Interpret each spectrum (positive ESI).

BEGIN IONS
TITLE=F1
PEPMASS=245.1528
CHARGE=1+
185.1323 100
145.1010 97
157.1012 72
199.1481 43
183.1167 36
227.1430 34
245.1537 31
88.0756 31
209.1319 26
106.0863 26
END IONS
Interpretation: Losses from the precursor: H2O to 227.1430, 2 H2O to 209.1319, CH2O2 to 199.1481, C2H4O2 to 185.1323. By mass alone: 157.1012 C12H13+, 145.1010 C11H13+. No formula scored well. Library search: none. Elutes at 4.3 min.

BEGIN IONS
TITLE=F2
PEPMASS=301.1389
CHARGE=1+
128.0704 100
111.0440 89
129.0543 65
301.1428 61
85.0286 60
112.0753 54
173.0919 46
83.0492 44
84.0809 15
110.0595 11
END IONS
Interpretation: Formula candidates: C13H21N2O6+, score 0.81. The first would be C13H20N2O6 as [M+H]+. If C13H21N2O6+: peaks explained: 173.0919 C7H13N2O3+, 129.0543 C6H9O3+, 128.0704 C6H10NO2+, 112.0753 C6H10NO+, 111.0440 C6H7O2+, 110.0595 C6H8NO+, 85.0286 C4H5O2+, 84.0809 C5H10N+, 83.0492 C5H7O+. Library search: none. Elutes at 2.1 min.

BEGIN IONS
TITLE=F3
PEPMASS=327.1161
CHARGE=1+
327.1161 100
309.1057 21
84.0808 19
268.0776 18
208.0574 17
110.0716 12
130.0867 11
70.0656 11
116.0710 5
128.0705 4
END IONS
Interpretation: Losses from the precursor: H2O to 309.1057. By mass alone: 130.0867 C6H12NO2+, 128.0705 C6H10NO2+, 116.0710 C5H10NO2+, 84.0808 C5H10N+, 70.0656 C4H8N+. Commonly read as 84.0808 (lysine or pipecolate immonium), 70.0656 (proline immonium), though other structures fit. No formula scored well. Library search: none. Elutes at 0.4 min.

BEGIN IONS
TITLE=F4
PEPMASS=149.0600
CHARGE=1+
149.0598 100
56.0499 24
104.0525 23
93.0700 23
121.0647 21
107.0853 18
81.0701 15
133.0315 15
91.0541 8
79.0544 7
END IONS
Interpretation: Composition C9H9O2+; not identified further. Elutes at 3.6 min.

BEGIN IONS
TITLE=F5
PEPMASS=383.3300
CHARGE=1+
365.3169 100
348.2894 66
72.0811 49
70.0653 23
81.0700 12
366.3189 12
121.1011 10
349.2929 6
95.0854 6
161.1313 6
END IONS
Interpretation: By mass alone: 121.1011 C9H13+, 95.0854 C7H11+, 81.0700 C6H9+, 72.0811 C4H10N+, 70.0653 C4H8N+. Commonly read as 70.0653 (proline immonium), though other structures fit. No formula scored well. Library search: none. Elutes at 4.6 min.

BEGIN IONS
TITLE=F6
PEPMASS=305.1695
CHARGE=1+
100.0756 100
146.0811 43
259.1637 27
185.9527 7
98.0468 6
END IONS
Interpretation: Likely formula C13H24N2O6 ([M+H]+, ion C13H25N2O6+). Estimated probability 0.83. Elutes at 1.0 min.
Annotated peaks: 146.0811 C6H12NO3+; 100.0756 C5H10NO+

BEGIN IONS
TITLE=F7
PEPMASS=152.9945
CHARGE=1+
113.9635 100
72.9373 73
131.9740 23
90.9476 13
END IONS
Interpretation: Reads as inorganic or metal-containing ion. Estimated probability 0.80. Elutes at 11.9 min.

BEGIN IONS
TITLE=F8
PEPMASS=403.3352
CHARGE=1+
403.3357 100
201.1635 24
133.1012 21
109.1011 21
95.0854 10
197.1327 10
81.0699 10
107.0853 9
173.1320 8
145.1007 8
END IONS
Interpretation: Tentative composition C30H43+. Estimated probability 0.62. Elutes at 7.3 min.
Annotated peaks: 403.3357 C30H43+ precursor; 201.1635 C15H21+; 197.1327 C15H17+; 173.1320 C13H17+; 145.1007 C11H13+; 133.1012 C10H13+; 109.1011 C8H13+; 107.0853 C8H11+; 95.0854 C7H11+; 81.0699 C6H9+

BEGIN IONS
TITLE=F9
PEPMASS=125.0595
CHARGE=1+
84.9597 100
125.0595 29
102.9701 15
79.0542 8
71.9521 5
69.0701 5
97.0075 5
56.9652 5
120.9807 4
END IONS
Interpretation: Tentative composition C7H9O2+. May be an in-source fragment. Much of the strong signal is not assigned to this ion. Elutes at 2.8 min.

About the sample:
Source: Mus musculus
Instrument: Q Exactive
Preparation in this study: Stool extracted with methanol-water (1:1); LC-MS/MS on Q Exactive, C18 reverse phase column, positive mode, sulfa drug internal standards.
Extract: methanol-water (1:1)
Treatment: MV
Sleep: sleep deprivation
Time: post stress
Strain: C57BL/6N
Latitude and longitude as deposited: 42.06 N, 87.67 W
Method: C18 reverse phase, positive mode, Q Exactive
Material: stool
Study: ONR Primary - Stool
Tags: sleep, GNPS, ONR, Stool, Metabolomics
